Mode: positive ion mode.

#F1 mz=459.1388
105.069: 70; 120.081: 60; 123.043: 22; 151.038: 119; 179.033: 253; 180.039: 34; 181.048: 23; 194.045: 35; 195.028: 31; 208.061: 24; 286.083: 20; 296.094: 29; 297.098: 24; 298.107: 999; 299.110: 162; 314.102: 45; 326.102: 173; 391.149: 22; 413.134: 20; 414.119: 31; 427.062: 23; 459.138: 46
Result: Likely formula C22H22N2O9 ([M+H]+, ion C22H23N2O9+). Class: Carboxylic acids and derivatives. (p = 0.85). tR 169 s.
Structure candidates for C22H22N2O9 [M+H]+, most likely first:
0.15 Cc1c(O)c(O)c(O)c2c1C(=O)N(C(Cc1ccccc1)C(=O)NC(CC(=O)O)C(=O)O)C2 (in silico)
0.85 other
Annotated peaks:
105.069 C8H9+
120.081 C8H10N+
151.038 C8H7O3+
179.033 C9H7O4+
298.107 C17H16NO4+
314.102 C17H16NO5+
326.102 C18H16NO5+
459.138 C22H23N2O9+ precursor

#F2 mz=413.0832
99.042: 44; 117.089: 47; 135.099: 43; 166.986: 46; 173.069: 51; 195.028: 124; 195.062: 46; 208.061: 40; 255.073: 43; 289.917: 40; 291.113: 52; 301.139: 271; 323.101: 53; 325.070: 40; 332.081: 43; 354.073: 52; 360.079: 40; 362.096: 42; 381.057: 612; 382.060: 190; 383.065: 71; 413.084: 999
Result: Ion formula probably C19H18NaO9+. (p = 0.81). tR 230 s.
Annotated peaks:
99.042 C3H8NaO2+
195.028 C9H7O5+
195.062 C8H12NaO4+
325.070 C18H13O6+ loss of CH5NaO3
381.057 C18H14NaO8+ loss of CH4O
413.084 C19H18NaO9+ precursor

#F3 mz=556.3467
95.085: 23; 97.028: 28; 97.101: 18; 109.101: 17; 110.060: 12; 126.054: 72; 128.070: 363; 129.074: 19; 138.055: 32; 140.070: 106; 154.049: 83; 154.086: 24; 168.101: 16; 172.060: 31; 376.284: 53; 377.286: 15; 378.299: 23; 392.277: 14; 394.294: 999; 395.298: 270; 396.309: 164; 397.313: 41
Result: Ion formula probably C29H50NO9+. (p = 0.65). tR 364 s.
Annotated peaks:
126.054 C6H8NO2+
128.070 C6H10NO2+
140.070 C7H10NO2+
154.049 C7H8NO3+
376.284 C23H38NO3+
394.294 C23H40NO4+
396.309 C23H42NO4+

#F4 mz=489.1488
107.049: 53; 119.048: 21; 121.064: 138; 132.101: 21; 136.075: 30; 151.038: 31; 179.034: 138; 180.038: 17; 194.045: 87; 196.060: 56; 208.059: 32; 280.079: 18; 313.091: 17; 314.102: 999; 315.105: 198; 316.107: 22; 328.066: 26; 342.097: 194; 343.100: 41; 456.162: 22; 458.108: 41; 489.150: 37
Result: Likely formula C23H24N2O10 ([M+H]+, ion C23H25N2O10+). (p = 0.74). tR 125 s.
Annotated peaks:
107.049 C7H7O+
121.064 C8H9O+
179.034 C9H7O4+
194.045 C9H8NO4+
196.060 C9H10NO4+
314.102 C17H16NO5+
342.097 C18H16NO6+
458.108 C22H20NO10+ loss of CH5N
489.150 C23H25N2O10+ precursor

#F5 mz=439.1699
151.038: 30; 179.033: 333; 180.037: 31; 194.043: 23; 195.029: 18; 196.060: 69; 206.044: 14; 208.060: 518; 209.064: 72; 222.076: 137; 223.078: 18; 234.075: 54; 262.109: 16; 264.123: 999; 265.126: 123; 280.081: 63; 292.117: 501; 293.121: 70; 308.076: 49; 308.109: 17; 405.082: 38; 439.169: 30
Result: Likely formula C20H26N2O9 ([M+H]+, ion C20H27N2O9+). (p = 0.73). tR 166 s.
Annotated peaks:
179.033 C9H7O4+
196.060 C9H10NO4+
208.060 C10H10NO4+
234.075 C12H12NO4+
264.123 C14H18NO4+
280.081 C13H14NO6+
292.117 C15H18NO5+
308.076 C14H14NO7+
439.169 C20H27N2O9+ precursor

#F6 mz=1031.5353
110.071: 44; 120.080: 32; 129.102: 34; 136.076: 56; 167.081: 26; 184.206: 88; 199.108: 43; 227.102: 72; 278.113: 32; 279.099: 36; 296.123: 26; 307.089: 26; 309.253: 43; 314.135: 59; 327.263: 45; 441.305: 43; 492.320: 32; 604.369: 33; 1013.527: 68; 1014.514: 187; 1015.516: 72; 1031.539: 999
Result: Likely formula C48H74N10O15 ([M+H]+, ion C48H75N10O15+). Class: Carboxylic acids and derivatives. (p = 0.92). tR 288 s.
Annotated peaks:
110.071 C5H8N3+
120.080 C8H10N+
129.102 C6H13N2O+
167.081 C8H11N2O2+
184.206 C12H26N+
199.108 C9H15N2O3+
279.099 C14H11N6O+
296.123 C13H18N3O5+
307.089 C10H11N8O4+
309.253 C18H33N2O2+
314.135 C14H16N7O2+
327.263 C18H35N2O3+
492.320 C30H42N3O3+
1013.527 C48H73N10O14+ loss of H2O
1031.539 C48H75N10O15+ precursor

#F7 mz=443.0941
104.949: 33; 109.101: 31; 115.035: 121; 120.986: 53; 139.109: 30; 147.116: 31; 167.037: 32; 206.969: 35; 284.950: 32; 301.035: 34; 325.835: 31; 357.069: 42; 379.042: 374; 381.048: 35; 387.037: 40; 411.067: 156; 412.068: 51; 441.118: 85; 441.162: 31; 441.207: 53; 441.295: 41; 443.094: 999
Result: Ion formula probably C20H20NaO10+. This scan alone may not settle the call. (p = 0.81). tR 277 s.
Annotated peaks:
109.101 C8H13+
115.035 C3H8NaO3+
147.116 C11H15+
411.067 C19H16NaO9+ loss of CH4O
443.094 C20H20NaO10+ precursor

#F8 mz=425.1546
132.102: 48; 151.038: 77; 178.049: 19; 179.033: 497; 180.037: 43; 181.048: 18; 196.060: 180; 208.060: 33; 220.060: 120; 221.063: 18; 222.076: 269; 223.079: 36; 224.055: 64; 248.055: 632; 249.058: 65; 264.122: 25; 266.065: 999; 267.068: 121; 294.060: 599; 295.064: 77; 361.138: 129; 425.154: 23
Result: Likely formula C19H24N2O9 ([M+H]+, ion C19H25N2O9+). Class: Carboxylic acids and derivatives. (p = 0.82). tR 151 s.
Annotated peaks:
132.102 C6H14NO2+
151.038 C8H7O3+
179.033 C9H7O4+
196.060 C9H10NO4+
220.060 C11H10NO4+
222.076 C11H12NO4+
224.055 C10H10NO5+
248.055 C12H10NO5+
266.065 C12H12NO6+
294.060 C13H12NO7+
361.138 C18H21N2O6+ loss of CH2O2 + H2O
425.154 C19H25N2O9+ precursor

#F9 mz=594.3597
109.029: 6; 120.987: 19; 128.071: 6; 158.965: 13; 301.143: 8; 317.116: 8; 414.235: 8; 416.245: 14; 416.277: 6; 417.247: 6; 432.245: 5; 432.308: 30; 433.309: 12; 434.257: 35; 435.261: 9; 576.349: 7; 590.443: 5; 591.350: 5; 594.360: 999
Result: Ion formula probably C30H53NNaO9+. Another ion of the same compound would help confirm this. tR 422 s.

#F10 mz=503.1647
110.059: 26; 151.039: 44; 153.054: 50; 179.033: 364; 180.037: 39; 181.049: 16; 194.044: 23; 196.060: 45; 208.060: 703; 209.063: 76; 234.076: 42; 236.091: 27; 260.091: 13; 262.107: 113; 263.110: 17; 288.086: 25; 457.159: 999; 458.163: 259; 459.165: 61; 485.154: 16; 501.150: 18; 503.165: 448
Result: Losses from the precursor: CH2O2 to 457.159. By mass alone: 153.054 C8H9O3+. tR 129 s.

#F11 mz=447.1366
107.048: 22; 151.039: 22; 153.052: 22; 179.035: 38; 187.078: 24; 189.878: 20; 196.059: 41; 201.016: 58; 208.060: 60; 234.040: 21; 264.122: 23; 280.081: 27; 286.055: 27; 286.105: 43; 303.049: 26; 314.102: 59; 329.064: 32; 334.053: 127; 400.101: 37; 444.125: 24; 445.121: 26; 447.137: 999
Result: Likely formula C19H24N2O9 ([M+Na]+, ion C19H24N2NaO9+). Class: Carboxylic acids and derivatives. Another ion of the same compound would help confirm this. (p = 0.83). tR 155 s.
Annotated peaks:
107.048 C7H7O+
151.039 C8H7O3+
153.052 C6H10NaO3+
196.059 C9H10NO4+
201.016 C9H6NaO4+
208.060 C10H10NO4+
234.040 C11H8NO5+
264.122 C14H18NO4+
280.081 C13H14NO6+
286.055 C11H12NO8+
286.105 C16H16NO4+
303.049 C15H11O7+
314.102 C17H16NO5+
329.064 C17H13O7+
334.053 C13H13NNaO8+
447.137 C19H24N2NaO9+ precursor

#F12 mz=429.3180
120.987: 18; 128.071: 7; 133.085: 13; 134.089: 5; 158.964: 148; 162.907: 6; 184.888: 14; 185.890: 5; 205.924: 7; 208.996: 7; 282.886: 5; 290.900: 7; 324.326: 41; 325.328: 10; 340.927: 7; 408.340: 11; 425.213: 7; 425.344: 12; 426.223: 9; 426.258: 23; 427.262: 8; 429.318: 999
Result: Ion formula probably C22H46NaO6+. Another ion of the same compound would help confirm this. tR 463 s.

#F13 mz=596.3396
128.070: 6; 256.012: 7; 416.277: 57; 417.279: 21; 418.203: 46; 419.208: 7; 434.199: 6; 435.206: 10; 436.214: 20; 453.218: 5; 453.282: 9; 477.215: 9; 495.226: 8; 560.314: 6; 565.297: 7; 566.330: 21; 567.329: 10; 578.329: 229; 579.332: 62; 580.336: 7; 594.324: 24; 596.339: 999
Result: Losses from the precursor: H2O to 578.329, C6H12O6 to 416.277. tR 371 s.

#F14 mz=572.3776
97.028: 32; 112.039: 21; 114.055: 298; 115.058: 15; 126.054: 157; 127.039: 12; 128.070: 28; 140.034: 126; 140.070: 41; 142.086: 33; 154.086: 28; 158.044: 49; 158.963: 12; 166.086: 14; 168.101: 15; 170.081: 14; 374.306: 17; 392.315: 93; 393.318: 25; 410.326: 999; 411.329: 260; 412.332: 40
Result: Likely formula C30H53NO9 ([M+H]+, ion C30H54NO9+). (p = 0.88). tR 421 s.
Annotated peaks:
114.055 C5H8NO2+
126.054 C6H8NO2+
140.034 C6H6NO3+
140.070 C7H10NO2+
158.044 C6H8NO4+
392.315 C24H42NO3+
410.326 C24H44NO4+

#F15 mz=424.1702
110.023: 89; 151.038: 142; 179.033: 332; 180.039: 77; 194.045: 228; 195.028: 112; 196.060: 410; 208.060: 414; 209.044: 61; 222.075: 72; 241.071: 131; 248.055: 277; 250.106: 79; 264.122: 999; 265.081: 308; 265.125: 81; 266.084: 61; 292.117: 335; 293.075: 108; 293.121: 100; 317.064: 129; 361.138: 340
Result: Ranked ion formulas (unconfirmed): C19H26N3O8+, score 0.55. The first would be C19H25N3O8 as [M+H]+. Assuming C19H26N3O8+: main product ions: 361.138 C18H21N2O6+, 317.064 C16H13O7+, 293.075 C13H13N2O6+, 292.117 C15H18NO5+, 265.081 C12H13N2O5+, 264.122 C14H18NO4+, 250.106 C13H16NO4+, 248.055 C12H10NO5+, 222.075 C11H12NO4+, 209.044 C10H9O5+, 208.060 C10H10NO4+, 196.060 C9H10NO4+, 195.028 C9H7O5+, 194.045 C9H8NO4+, 179.033 C9H7O4+, 151.038 C8H7O3+, 110.023 C5H4NO2+. tR 147 s.

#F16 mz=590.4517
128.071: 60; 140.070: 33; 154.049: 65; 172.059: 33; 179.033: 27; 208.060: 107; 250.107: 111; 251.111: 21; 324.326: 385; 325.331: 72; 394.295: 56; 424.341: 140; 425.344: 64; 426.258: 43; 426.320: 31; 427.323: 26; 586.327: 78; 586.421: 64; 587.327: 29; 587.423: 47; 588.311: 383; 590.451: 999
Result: By mass alone: 154.049 C7H8NO3+, 140.070 C7H10NO2+. tR 386 s.

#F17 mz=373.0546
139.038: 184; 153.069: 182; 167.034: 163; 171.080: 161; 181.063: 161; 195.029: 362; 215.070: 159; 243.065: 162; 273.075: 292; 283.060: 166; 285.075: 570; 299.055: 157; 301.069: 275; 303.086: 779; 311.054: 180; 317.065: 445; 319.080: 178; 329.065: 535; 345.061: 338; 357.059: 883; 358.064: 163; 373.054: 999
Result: Ion formula probably C18H13O9+. (p = 0.82). tR 182 s.
Annotated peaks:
139.038 C7H7O3+
153.069 C12H9+
167.034 C8H7O4+
181.063 C13H9O+
195.029 C9H7O5+
243.065 C14H11O4+
273.075 C15H13O5+ loss of C3O4
283.060 C16H11O5+ loss of C2H2O4
285.075 C16H13O5+ loss of C2O4
299.055 C16H11O6+ loss of C2H2O3
301.069 C16H13O6+ loss of C2O3
311.054 C17H11O6+ loss of CH2O3
317.065 C16H13O7+ loss of C2O2
329.065 C17H13O7+ loss of CO2
373.054 C18H13O9+ precursor

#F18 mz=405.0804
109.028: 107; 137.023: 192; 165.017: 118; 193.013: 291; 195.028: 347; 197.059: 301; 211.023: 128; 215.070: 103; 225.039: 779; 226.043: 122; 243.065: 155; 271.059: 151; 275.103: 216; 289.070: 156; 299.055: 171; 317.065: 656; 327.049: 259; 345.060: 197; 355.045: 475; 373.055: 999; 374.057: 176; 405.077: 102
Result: Likely formula C19H16O10 ([M+H]+, ion C19H17O10+). (p = 0.86). tR 138 s.
Annotated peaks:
109.028 C6H5O2+
137.023 C7H5O3+
165.017 C8H5O4+
193.013 C9H5O5+
195.028 C9H7O5+
197.059 C13H9O2+
211.023 C9H7O6+
215.070 C13H11O3+
225.039 C10H9O6+
243.065 C14H11O4+
271.059 C15H11O5+
289.070 C15H13O6+
299.055 C16H11O6+
317.065 C16H13O7+ loss of C3H4O3
327.049 C17H11O7+ loss of C2H6O3
345.060 C17H13O8+ loss of C2H4O2
373.055 C18H13O9+ loss of CH4O
405.077 C19H17O10+ precursor

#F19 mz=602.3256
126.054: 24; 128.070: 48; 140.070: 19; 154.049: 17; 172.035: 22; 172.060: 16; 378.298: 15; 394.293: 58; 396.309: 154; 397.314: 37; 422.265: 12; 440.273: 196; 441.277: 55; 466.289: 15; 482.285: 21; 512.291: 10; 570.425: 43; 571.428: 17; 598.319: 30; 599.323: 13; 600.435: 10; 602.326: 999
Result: Losses from the precursor: C6H10O5 to 440.273. By mass alone: 154.049 C7H8NO3+, 140.070 C7H10NO2+, 128.070 C6H10NO2+, 126.054 C6H8NO2+. tR 412 s.

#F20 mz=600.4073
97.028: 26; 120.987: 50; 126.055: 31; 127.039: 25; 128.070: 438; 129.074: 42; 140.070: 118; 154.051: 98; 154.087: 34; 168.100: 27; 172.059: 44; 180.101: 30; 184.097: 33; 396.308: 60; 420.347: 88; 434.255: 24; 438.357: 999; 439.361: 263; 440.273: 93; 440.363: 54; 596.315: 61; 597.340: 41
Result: By mass alone: 140.070 C7H10NO2+, 128.070 C6H10NO2+. tR 470 s.

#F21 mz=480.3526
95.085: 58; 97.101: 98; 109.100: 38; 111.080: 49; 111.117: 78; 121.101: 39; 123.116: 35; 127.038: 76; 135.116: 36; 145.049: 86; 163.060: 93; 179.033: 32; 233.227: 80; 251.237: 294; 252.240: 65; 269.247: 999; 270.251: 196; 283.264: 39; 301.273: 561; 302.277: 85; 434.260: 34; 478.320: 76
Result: Likely formula C24H46O8 ([M+NH4]+, ion C24H50NO8+). (p = 0.82). tR 392 s.
Annotated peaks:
95.085 C7H11+
97.101 C7H13+
111.080 C7H11O+
111.117 C8H15+
127.038 C6H7O3+
145.049 C6H9O4+
163.060 C6H11O5+
251.237 C17H31O+
269.247 C17H33O2+
301.273 C18H37O3+

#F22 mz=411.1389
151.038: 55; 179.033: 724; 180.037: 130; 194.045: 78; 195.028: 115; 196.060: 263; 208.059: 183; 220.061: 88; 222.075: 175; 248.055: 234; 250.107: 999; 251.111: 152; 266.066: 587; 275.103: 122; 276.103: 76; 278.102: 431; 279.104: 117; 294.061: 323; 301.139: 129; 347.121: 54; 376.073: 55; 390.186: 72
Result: Likely formula C18H22N2O9 ([M+H]+, ion C18H23N2O9+). (p = 0.85). tR 134 s.
Annotated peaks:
151.038 C8H7O3+
179.033 C9H7O4+
194.045 C9H8NO4+
195.028 C9H7O5+
196.060 C9H10NO4+
208.059 C10H10NO4+
222.075 C11H12NO4+
248.055 C12H10NO5+
250.107 C13H16NO4+
278.102 C14H16NO5+
294.061 C13H12NO7+

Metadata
Source given for the study: culture-fungus
MS platform: maXis
Method: maXis QTOF LC-MS
Medium: rice
Material: fungal culture extract on rice medium
Title: Deep Sea Marine Fungus VLC Fractions
